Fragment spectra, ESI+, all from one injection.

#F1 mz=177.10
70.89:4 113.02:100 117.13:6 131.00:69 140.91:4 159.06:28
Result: Tentative composition C10H13N2O+. This spectrum alone may not be enough to confirm it. tR 429 s. Collision energy 35.

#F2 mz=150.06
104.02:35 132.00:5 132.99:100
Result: Tentative composition C5H12NO2S+. This spectrum alone may not be enough to confirm it. tR 560 s. Collision energy 35.

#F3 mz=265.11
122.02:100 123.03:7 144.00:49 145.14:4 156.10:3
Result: Tentatively Thiamine, Cc1ncc(C[n+]2csc(CCO)c2C)c(N)n1 (C12H17N4OS, [M]+). This spectrum alone may not be enough to confirm it. tR 369 s. Collision energy 35.
Chance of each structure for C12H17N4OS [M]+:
Thiamine, Cc1ncc(C[n+]2csc(CCO)c2C)c(N)n1 0.51
Cc1ncc(C[n+]2csc(C)c2CCO)c(N)n1 0.04
other 0.45

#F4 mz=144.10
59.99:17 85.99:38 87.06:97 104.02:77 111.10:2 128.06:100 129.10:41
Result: Tentative composition C7H14NO2+. This spectrum alone may not be enough to confirm it. tR 435 s. Collision energy 35.

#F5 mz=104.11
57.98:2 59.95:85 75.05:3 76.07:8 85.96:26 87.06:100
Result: Tentative composition C5H14NO+. This spectrum alone may not be enough to confirm it. tR 375 s. Collision energy 35.

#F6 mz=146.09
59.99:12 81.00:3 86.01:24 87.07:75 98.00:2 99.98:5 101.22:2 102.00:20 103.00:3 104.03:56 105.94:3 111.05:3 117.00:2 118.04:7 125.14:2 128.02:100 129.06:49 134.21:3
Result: Tentative composition C5H12N3O2+. This spectrum alone may not be enough to confirm it. tR 548 s. Collision energy 35.

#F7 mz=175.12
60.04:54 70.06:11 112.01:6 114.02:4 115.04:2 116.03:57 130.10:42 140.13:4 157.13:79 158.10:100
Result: Tentative composition C6H15N4O2+. This spectrum alone may not be enough to confirm it. tR 343 s. Collision energy 35.

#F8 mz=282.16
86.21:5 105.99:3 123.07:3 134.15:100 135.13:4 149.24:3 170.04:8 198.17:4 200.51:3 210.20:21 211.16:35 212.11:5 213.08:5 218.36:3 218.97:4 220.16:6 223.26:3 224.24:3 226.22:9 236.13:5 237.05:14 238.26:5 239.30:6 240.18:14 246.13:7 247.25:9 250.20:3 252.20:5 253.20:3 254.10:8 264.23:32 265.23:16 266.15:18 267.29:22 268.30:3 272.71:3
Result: Tentative composition C11H24NO7+. This spectrum alone may not be enough to confirm it. tR 564 s. Collision energy 35.

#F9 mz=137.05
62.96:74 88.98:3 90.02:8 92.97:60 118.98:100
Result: Tentative composition C5H5N4O+. This spectrum alone may not be enough to confirm it. tR 386 s. Collision energy 35.

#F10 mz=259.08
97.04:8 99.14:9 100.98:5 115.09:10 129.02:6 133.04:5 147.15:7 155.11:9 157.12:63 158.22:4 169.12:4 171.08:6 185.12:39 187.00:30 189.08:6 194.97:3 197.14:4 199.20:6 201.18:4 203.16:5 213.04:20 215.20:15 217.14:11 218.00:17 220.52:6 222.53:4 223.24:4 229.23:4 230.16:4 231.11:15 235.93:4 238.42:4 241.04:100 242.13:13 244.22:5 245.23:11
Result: Tentative composition C8H15N6S2+. This spectrum alone may not be enough to confirm it. tR 564 s. Collision energy 35.

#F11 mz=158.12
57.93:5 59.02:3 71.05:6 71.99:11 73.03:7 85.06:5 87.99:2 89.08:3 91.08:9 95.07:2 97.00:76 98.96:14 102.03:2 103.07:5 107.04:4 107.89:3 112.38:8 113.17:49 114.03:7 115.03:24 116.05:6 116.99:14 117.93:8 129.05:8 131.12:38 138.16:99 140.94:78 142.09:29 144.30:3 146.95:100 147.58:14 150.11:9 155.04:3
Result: Tentative composition C8H16NO2+. This spectrum alone may not be enough to confirm it. tR 562 s. Collision energy 35.

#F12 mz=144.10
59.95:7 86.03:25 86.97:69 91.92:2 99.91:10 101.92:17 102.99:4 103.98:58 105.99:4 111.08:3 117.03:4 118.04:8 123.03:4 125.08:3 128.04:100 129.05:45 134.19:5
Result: Tentative composition C7H14NO2+. This spectrum alone may not be enough to confirm it. tR 546 s. Collision energy 35.

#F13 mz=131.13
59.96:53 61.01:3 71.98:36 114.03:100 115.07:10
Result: Tentative composition C5H15N4+. This spectrum alone may not be enough to confirm it. tR 325 s. Collision energy 35.

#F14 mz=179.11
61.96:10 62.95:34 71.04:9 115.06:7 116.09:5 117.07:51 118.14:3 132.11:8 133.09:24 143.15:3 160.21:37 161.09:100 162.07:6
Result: Tentative composition C11H15O2+. This spectrum alone may not be enough to confirm it. tR 343 s. Collision energy 35.

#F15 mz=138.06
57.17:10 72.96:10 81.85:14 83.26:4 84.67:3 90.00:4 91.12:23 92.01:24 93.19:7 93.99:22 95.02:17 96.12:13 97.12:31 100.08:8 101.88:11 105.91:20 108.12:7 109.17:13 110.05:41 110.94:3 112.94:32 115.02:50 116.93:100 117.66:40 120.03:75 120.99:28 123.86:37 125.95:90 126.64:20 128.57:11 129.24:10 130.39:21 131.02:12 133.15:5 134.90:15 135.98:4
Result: Tentative composition C7H8NO2+. This spectrum alone may not be enough to confirm it. tR 453 s. Collision energy 35.

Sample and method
Listed for the study as a whole: Medicago truncatula, blank sample
Acquired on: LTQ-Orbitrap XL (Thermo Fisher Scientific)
Sample metadata: treatment: 15N-labeled; organism: Medicago truncatula; cultivar: Jemalong A17
Dataset: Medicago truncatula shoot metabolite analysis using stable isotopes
